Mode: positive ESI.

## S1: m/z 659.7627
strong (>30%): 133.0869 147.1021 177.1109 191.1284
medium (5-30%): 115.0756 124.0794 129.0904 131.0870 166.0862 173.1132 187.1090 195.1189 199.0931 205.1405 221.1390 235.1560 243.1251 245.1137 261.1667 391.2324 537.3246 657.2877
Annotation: Small ions: 147.1021 C7H15O3+, 133.0869 C6H13O3+. Often a marker: 133.0869 (polyethylene glycol unit); isomers are possible. Retention 7.4 min.

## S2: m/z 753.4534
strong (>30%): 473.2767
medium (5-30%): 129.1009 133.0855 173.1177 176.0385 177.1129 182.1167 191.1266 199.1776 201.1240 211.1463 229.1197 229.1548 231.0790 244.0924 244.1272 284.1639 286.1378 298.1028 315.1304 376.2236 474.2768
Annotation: Unknown. Retention 7.4 min.

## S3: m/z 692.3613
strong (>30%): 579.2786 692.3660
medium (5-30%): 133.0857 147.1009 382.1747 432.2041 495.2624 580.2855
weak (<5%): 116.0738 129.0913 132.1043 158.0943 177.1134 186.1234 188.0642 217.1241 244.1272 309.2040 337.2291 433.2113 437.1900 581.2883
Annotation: Ion C35H51N5NaO8+, likely [M+Na]+ of C35H51N5O8; structure open. Another ion of the same compound would help confirm this. Retention 7.7 min.
Peak formulas, by exact mass: m/z 692.3660 precursor; m/z 580.2855 C31H43NNaO8+; m/z 337.2291 C22H29N2O+; m/z 244.1272 C8H19N3NaO4+; m/z 188.0642 C4H11N3NaO4+; m/z 186.1234 C8H16N3O2+; m/z 158.0943 C9H13NNa+; m/z 147.1009 C7H15O3+; m/z 129.0913 C7H13O2+

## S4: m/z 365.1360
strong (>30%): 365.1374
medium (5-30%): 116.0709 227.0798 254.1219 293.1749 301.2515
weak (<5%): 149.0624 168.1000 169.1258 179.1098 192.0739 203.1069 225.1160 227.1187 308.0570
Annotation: Ion formula probably C20H22NaO5+. A better scan would help confirm this. Retention 8.5 min.

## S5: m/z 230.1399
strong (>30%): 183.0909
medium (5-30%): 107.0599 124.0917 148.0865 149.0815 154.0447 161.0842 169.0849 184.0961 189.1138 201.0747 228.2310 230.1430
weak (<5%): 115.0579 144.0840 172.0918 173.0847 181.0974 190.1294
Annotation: Ion formula probably C12H16N5+. Another ion of the same compound would help confirm this. Retention 9.1 min.

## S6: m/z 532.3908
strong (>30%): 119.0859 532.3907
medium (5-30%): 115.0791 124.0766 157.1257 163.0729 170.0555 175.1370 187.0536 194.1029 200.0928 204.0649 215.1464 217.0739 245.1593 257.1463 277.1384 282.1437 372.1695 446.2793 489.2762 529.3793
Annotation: Small ions: 170.0555 C6H8N3O3+, 124.0766 C7H10NO+, 119.0859 C9H11+. Retention 9.5 min.

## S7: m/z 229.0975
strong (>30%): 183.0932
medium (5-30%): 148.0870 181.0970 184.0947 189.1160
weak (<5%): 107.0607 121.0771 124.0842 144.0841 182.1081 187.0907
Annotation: Ion formula probably C13H13N2O2+. This spectrum alone may not be enough to confirm it. Retention 9.6 min.

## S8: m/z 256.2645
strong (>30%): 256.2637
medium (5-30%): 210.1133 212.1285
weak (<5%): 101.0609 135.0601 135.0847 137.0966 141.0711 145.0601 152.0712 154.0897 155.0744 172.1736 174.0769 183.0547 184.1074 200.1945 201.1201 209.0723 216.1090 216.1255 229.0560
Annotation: Ion formula probably C16H34NO+. A better scan would help confirm this. Retention 10.1 min.

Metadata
Organism or sample type: Staphylococcus aureus
Instrument: maXis
Preparation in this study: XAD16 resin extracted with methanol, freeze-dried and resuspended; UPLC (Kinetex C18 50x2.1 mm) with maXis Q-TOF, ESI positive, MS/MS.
This injection: treatment: monoculture; method: C18 reversed phase, maXis Q-TOF, ESI positive; material: culture XAD16 extract; medium: BHI with XAD16; strain: JE2; setting: anaerobic; extract: methanol-water (4:1)
Title: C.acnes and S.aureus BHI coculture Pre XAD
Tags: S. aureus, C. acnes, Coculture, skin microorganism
